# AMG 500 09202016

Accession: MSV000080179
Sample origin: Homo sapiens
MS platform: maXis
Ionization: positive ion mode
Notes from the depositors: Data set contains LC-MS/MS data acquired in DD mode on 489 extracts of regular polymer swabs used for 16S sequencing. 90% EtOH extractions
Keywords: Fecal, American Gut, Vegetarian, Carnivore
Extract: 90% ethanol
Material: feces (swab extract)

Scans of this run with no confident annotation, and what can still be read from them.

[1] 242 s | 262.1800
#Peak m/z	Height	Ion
262.1794	100.0	C16H24NO2+ (precursor)
244.1694	40.8	C16H22NO+
229.1446	15.8	C15H19NO+•
245.1706	7.0
173.0841	3.4
230.1606	3.3
214.1202	3.2
188.1040	2.1
188.1213	2.1
199.0990	1.7
107.0881	1.6
147.0784	1.6
87.0445	1.5
189.1250	1.5
Call: Likely formula C16H23NO2 ([M+H]+, ion C16H24NO2+). A better scan would help confirm this.

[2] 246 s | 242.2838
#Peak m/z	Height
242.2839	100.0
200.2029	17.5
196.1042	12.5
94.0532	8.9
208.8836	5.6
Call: Composition C16H36N+; not identified further.

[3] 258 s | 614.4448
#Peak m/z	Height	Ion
227.1995	100.0	C14H27O2+
228.2028	14.6
133.0857	4.4	C6H13O3+
89.0594	4.2	C4H9O2+
614.4469	3.3	C30H64NO11+ (precursor)
103.0378	3.2
229.2055	2.4
597.4186	2.3
177.1100	2.2
553.3929	1.8
359.2822	1.0
Call: [M+NH4]+ of C30H60O11; a weak lead is CCCCCCCCCCCC(=O)OCCOCCOCCOCCOCCOCCOCCOCCOCCO or something close to it. Class: Fatty Acyls.
Ranked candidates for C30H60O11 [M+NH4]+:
  0.58 CCCCCCCCCCCC(=O)OCCOCCOCCOCCOCCOCCOCCOCCOCCO
  0.42 something else

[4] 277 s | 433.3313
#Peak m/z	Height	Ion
433.3303	100.0	C27H45O4+ (precursor)
273.2209	90.6	C19H29O+
415.3205	77.1	C27H43O3+
255.2102	54.3	C19H27+
161.1330	23.4	C12H17+
274.2231	16.6
357.2781	14.1	C24H37O2+
416.3233	13.7
159.1162	11.1	C12H15+
147.1163	9.4	C11H15+
256.2137	6.2
85.0635	6.0
145.1016	5.5	C11H13+
135.1165	4.8	C10H15+
Call: [M+H]+ of C27H44O4; a weak lead is Barbourgenin, CC1C2C(CC3C4CCC5CC(O)CCC5(C)C4CCC32C)OC12CCC(CO)CO2 or something close to it.

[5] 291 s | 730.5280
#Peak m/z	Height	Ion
255.2315	100.0	C16H31O2+
256.2366	14.8
730.5301	8.6	C36H76NO13+ (precursor)
133.0870	4.9
89.0589	4.2	C4H9O2+
713.5061	3.8
177.1094	3.8
669.4813	2.7
727.4216	2.5
103.0394	2.4
387.3114	1.9
311.2713	1.9
431.3160	1.7
299.2598	1.7
Call: [M+NH4]+ of C36H72O13; probably CCCCCCCCCCCCCC(=O)OCCOCCOCCOCCOCCOCCOCCOCCOCCOCCOCCO or a near isomer. Class: Fatty Acyls.
Ranked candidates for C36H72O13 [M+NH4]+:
  0.72 CCCCCCCCCCCCCC(=O)OCCOCCOCCOCCOCCOCCOCCOCCOCCOCCOCCO
  0.28 something else

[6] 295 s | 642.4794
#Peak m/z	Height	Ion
255.2312	100.0	C16H31O2+
256.2345	16.2
642.4783	7.6	C32H68NO11+ (precursor)
133.0842	7.5
625.4498	6.1	C32H65O11+
89.0596	3.7
103.0379	3.0
639.3659	2.8
581.4236	2.8
177.1114	2.7
626.4620	1.8
387.3095	1.7
87.0444	1.5
257.2385	1.4
Call: [M+NH4]+ of C32H64O11; a weak lead is CCCCCCCCCCCCCC(=O)OCCOCCOCCOCCOCCOCCOCCOCCOCCO or something close to it. Class: Fatty Acyls.
Ranked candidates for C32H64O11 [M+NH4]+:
  0.67 CCCCCCCCCCCCCC(=O)OCCOCCOCCOCCOCCOCCOCCOCCOCCO
  0.33 something else

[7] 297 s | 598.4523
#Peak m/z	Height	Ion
255.2317	100.0	C16H31O2+
256.2353	16.5
581.4255	7.8	C30H61O10+
598.4539	7.2	C30H64NO10+ (precursor)
133.0858	5.1	C6H13O3+
89.0594	3.9
582.4281	2.4
177.1114	2.3
387.3116	1.6
257.2379	1.4
375.1996	1.2
221.1390	1.1
Call: [M+NH4]+ of C30H60O10; a weak lead is CCCCCCCCCCCCCC(=O)OCCOCCOCCOCCOCCOCCOCCOCCO or something close to it. Class: Fatty Acyls.
Ranked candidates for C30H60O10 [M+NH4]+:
  0.43 CCCCCCCCCCCCCC(=O)OCCOCCOCCOCCOCCOCCOCCOCCO
  0.57 something else

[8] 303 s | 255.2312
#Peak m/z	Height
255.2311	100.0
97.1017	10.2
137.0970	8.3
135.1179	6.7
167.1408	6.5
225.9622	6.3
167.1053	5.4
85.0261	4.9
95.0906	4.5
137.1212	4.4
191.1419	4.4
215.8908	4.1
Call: Likely formula C16H30O2 ([M+H]+, ion C16H31O2+).

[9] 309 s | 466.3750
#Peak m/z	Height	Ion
255.2317	100.0	C16H31O2+
256.2363	18.9
449.3427	4.0
133.0863	3.6
227.2005	3.2
95.0856	2.9
257.2368	2.0
239.1450	1.5
85.1018	1.4
89.0610	1.2
466.3680	1.0	C24H52NO7+ (precursor)
Call: [M+NH4]+ of C24H48O7; a weak lead is CCCCCCCCCCCCCC(=O)OCCOCCOCCOCCOCCO or something close to it. Class: Fatty Acyls.
Ranked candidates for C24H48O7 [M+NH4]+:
  0.67 CCCCCCCCCCCCCC(=O)OCCOCCOCCOCCOCCO
  0.33 something else

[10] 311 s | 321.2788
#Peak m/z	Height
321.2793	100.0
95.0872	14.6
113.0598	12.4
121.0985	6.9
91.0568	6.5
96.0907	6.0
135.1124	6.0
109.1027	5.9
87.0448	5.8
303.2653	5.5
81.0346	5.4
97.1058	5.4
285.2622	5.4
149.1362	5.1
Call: Tentative composition C21H37O2+.

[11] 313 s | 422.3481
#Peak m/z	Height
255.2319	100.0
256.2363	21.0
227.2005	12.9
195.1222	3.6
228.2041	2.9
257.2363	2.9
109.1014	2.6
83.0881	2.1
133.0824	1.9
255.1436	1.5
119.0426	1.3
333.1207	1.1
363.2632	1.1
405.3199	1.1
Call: Composition C22H48NO6+; not identified further. Much of the strong signal is not assigned to this ion.

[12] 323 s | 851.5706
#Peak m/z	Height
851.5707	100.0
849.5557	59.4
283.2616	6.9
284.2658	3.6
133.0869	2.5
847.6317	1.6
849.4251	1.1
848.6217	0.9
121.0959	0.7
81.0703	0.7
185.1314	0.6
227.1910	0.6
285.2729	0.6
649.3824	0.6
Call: Tentative composition C42H84NaO15+. This ion alone may not settle the call.

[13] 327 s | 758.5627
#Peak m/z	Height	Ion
283.2630	100.0	C18H35O2+
284.2659	17.3
758.5648	17.0	C38H80NO13+ (precursor)
199.1694	10.0	C12H23O2+
171.1373	9.1	C10H19O2+
756.5470	7.3
89.0591	6.4	C4H9O2+
133.0850	5.5	C6H13O3+
741.5399	5.2
177.1116	4.2	C8H17O4+
697.5060	2.9
285.2670	2.3
415.3402	2.1
327.2856	1.6
Call: [M+NH4]+ of C38H76O13; a weak lead is CCCCCCCCCCCCCCCC(=O)OCCOCCOCCOCCOCCOCCOCCOCCOCCOCCOCCO or something close to it.
Ranked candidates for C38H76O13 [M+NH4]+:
  0.58 CCCCCCCCCCCCCCCC(=O)OCCOCCOCCOCCOCCOCCOCCOCCOCCOCCOCCO
  0.42 something else

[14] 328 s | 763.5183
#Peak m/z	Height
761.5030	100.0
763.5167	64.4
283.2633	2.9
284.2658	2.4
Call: Composition C38H76NaO13+; not identified further. This ion alone may not settle the call.

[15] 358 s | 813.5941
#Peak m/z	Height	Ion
311.2948	100.0	C20H39O2+
312.2978	18.9
227.2005	11.2	C14H27O2+
171.1378	10.4	C10H19O2+
133.0856	8.9	C6H13O3+
89.0596	7.6	C4H9O2+
177.1118	5.5	C8H17O4+
813.5956	2.5	C42H85O14+ (precursor)
313.3006	2.2
443.3755	1.9
228.2040	1.8
221.1375	1.8
355.3210	1.7
Call: [M+H]+ of C42H84O14; a weak lead is CCCCCCCCCCCCCCCCCC(=O)OCCOCCOCCOCCOCCOCCOCCOCCOCCOCCOCCOCCO or something close to it. Class: Fatty Acyls.
Ranked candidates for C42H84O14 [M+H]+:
  0.67 CCCCCCCCCCCCCCCCCC(=O)OCCOCCOCCOCCOCCOCCOCCOCCOCCOCCOCCOCCO
  0.33 something else

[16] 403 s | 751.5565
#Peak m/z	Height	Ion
255.2319	100.0	C16H31O2+
171.1378	98.4	C10H19O2+
199.1692	17.4	C12H23O2+
256.2352	16.8
227.2001	13.5	C14H27O2+
172.1418	10.0
339.3232	3.9
200.1739	2.0
257.2408	1.9
228.2013	1.5
89.0600	1.3
299.2574	1.1
215.1627	1.1
Call: Tentative composition C40H79O12+.
Ranked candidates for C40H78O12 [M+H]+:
  0.23 CCCCCCCCCCCCCC(=O)OCCOCCOCCOCCOCCOCCOCCOCCOCCOC(=O)CCCCCCC (in silico)
  0.77 something else

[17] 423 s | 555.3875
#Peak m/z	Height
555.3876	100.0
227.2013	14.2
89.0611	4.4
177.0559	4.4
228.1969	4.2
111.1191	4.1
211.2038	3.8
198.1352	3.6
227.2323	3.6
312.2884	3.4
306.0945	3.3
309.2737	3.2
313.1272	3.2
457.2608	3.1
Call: Formula: undetermined. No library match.

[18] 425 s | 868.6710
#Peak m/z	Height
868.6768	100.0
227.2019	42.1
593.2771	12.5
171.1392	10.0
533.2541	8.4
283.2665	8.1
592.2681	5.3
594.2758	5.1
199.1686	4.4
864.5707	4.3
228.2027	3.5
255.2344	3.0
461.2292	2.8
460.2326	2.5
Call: Composition C46H94NO13+; not identified further. A better scan would help confirm this.

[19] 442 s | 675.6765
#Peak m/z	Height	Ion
338.3407	100.0	C22H44NO+
339.3443	19.2
321.3100	10.8
672.4782	6.3
81.0700	6.1	C6H9+
111.0769	5.4
227.2009	4.5	C14H27O2+
95.0899	4.5
226.2102	4.5
93.0681	4.3
97.1040	4.3
255.2327	4.0
149.1289	3.9
139.1114	3.6
Call: Tentative composition C44H87N2O2+.

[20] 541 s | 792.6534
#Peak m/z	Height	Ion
227.1997	100.0	C14H27O2+
311.2943	91.3	C20H39O2+
792.6547	56.6	C44H90NO10+ (precursor)
255.2303	31.6	C16H31O2+
312.2981	22.5
283.2620	20.7	C18H35O2+
228.2045	16.2
256.2334	6.3
284.2640	4.9
219.1739	3.8
790.5952	3.4
511.3603	3.1
597.4269	2.9
85.1028	2.8
Call: [M+NH4]+ of C44H86O10; a weak lead is CCCCCCCCCCCCCCCCCC(=O)OCCOCCOCCOCCOCCOCCOCCOC(=O)CCCCCCCCCCC or something close to it. Class: Glycerolipids.
Ranked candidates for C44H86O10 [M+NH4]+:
  0.57 CCCCCCCCCCCCCCCCCC(=O)OCCOCCOCCOCCOCCOCCOCCOC(=O)CCCCCCCCCCC
  0.43 something else

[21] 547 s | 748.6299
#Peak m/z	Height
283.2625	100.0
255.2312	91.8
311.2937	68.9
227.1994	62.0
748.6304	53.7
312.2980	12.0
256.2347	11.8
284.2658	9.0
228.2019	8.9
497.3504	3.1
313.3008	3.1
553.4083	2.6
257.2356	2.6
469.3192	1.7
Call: Candidate ion formulas, none certain: C42H86NO9+ 0.43. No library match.

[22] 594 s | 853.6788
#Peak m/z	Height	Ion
853.6743	100.0	C48H94NaO10+ (precursor)
283.2635	4.6	C18H35O2+
312.2962	3.9
284.2695	2.2
849.7151	2.2
311.2946	2.1	C20H39O2+
850.7325	1.0
569.3995	0.7	C30H58NaO8+
851.5176	0.7
851.7562	0.6
852.1472	0.6
Call: [M+Na]+ of C48H94O10; a weak lead is CCCCCCCCCCCCCCCCCC(=O)OCCOCCOCCOCCOCCOCCOCCOC(=O)CCCCCCCCCCCCCCC or something close to it. This ion alone may not settle the call.

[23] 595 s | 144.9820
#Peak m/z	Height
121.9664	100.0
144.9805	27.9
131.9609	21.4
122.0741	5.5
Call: Tentative composition C2H7ClO3P+. A better scan would help confirm this. Much of the strong signal is not assigned to this ion.

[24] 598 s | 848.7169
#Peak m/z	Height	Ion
311.2939	100.0	C20H39O2+
283.2631	98.9	C18H35O2+
848.7188	76.4	C48H98NO10+ (precursor)
284.2661	21.6
312.2979	18.8
313.2949	2.6
285.2743	2.6
831.6992	1.9
569.4016	1.8
415.3399	1.7
808.0061	1.6
844.5573	1.3
309.2733	1.2
123.1136	1.1
Call: [M+NH4]+ of C48H94O10; a weak lead is CCCCCCCCCCCCCCCCCC(=O)OCCOCCOCCOCCOCCOCCOCCOC(=O)CCCCCCCCCCCCCCC or something close to it. Class: Glycerolipids.
Ranked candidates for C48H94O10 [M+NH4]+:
  0.44 CCCCCCCCCCCCCCCCCC(=O)OCCOCCOCCOCCOCCOCCOCCOC(=O)CCCCCCCCCCCCCCC
  0.56 something else

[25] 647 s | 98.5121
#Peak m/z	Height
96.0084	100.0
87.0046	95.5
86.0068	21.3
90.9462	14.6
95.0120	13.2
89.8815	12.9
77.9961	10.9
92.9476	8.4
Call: Formula: undetermined. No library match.

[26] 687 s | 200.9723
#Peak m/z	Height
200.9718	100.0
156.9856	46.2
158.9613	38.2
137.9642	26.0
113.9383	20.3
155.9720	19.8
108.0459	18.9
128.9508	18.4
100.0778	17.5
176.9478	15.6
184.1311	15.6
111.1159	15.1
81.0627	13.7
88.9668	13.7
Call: Precursor loses C2H2O to 158.9613. Formula: undetermined. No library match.

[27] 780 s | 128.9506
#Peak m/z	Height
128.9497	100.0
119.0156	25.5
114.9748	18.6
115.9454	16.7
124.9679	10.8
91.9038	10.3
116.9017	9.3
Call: Likely formula C2H2Cl2O2 ([M+H]+, ion C2H3Cl2O2+).
